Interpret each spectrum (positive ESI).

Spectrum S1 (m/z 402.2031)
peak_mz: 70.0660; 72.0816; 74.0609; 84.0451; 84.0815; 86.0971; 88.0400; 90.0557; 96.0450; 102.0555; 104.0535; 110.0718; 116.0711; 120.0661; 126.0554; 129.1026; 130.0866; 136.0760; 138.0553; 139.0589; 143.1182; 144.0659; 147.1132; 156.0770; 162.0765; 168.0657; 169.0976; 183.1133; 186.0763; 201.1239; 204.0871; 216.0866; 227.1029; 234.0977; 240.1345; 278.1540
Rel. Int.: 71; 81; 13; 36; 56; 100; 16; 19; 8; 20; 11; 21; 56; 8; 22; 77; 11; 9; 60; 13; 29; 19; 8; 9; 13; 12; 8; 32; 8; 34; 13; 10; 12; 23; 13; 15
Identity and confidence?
Formula candidates: C21H28N3O5+ 0.67. If right, neutral C21H27N3O5, [M+H]+. If C21H28N3O5+: fragment formulas: 278.1540 C19H20NO+, 240.1345 C11H18N3O3+, 227.1029 C10H15N2O4+, 216.0866 C9H14NO5+, 204.0871 C8H14NO5+, 201.1239 C9H17N2O3+, 186.0763 C8H12NO4+, 183.1133 C9H15N2O2+, 169.0976 C8H13N2O2+, 168.0657 C8H10NO3+, 162.0765 C6H12NO4+, 156.0770 C6H10N3O2+, 147.1132 C6H15N2O2+, 144.0659 C6H10NO3+, 143.1182 C7H15N2O+, 138.0553 C7H8NO2+, 136.0760 C8H10NO+, 130.0866 C6H12NO2+, 129.1026 C6H13N2O+, 126.0554 C6H8NO2+, 120.0661 C4H10NO3+, 116.0711 C5H10NO2+, 110.0718 C5H8N3+, 102.0555 C4H8NO2+, 96.0450 C5H6NO+, 90.0557 C3H8NO2+, 88.0400 C3H6NO2+, 86.0971 C5H12N+, 84.0815 C5H10N+, 84.0451 C4H6NO+, 74.0609 C3H8NO+, 72.0816 C4H10N+, 70.0660 C4H8N+. Retention time: 7.6 min.

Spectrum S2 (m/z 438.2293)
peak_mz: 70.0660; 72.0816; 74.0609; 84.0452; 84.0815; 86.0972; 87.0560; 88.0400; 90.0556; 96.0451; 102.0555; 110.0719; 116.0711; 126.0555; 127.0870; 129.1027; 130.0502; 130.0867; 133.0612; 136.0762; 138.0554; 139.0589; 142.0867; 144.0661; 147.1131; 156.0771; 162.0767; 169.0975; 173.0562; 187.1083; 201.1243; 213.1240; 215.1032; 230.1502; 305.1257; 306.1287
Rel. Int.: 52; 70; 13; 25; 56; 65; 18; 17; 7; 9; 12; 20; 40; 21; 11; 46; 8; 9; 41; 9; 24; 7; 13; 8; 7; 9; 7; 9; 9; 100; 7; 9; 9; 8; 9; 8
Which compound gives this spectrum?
Low-mass fragments fit 173.0562 C6H9N2O4+, 156.0771 C6H10N3O2+, 147.1131 C6H15N2O2+, 144.0661 C6H10NO3+, 130.0502 C5H8NO3+, 126.0555 C6H8NO2+, 116.0711 C5H10NO2+, 102.0555 C4H8NO2+, 96.0451 C5H6NO+, 90.0556 C3H8NO2+, 88.0400 C3H6NO2+, 87.0560 C3H7N2O+, 86.0972 C5H12N+, 84.0815 C5H10N+, 84.0452 C4H6NO+, 74.0609 C3H8NO+, 72.0816 C4H10N+, 70.0660 C4H8N+. Possible markers: 86.0972 (leucine or isoleucine immonium), 84.0815 (lysine or pipecolate immonium), 84.0452 (glutamate or glutamine fragment). Retention time: 7.6 min.

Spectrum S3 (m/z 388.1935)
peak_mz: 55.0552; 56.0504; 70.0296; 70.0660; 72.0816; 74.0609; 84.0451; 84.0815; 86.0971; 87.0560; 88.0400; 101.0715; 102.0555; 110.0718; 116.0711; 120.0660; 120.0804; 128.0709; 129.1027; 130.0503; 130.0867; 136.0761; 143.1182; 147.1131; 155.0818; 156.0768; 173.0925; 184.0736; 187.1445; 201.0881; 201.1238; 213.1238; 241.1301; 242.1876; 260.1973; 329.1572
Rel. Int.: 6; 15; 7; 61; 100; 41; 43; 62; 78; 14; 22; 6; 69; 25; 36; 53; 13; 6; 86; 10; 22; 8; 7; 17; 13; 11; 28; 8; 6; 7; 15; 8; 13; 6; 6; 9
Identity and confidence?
Low-mass fragments fit 173.0925 C7H13N2O3+, 156.0768 C6H10N3O2+, 147.1131 C6H15N2O2+, 130.0503 C5H8NO3+, 120.0660 C4H10NO3+, 116.0711 C5H10NO2+, 110.0718 C5H8N3+, 102.0555 C4H8NO2+, 101.0715 C4H9N2O+, 88.0400 C3H6NO2+, 87.0560 C3H7N2O+, 86.0971 C5H12N+, 84.0815 C5H10N+, 84.0451 C4H6NO+, 74.0609 C3H8NO+, 72.0816 C4H10N+, 70.0660 C4H8N+, 70.0296 C3H4NO+, 56.0504 C3H6N+, 55.0552 C4H7+. Possible markers: 110.0718 (histidine immonium), 84.0815 (lysine or pipecolate immonium), 84.0451 (glutamate or glutamine fragment). Retention time: 7.6 min.

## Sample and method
Organism: Mus musculus
Instrument: Q-Exactive
Study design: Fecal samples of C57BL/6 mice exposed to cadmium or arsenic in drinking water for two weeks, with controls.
Medium: drinking water
Material: feces
Method: nanoLC Q-Exactive positive DDA
Strain: C57BL/6
Time: 2 weeks exposure
Data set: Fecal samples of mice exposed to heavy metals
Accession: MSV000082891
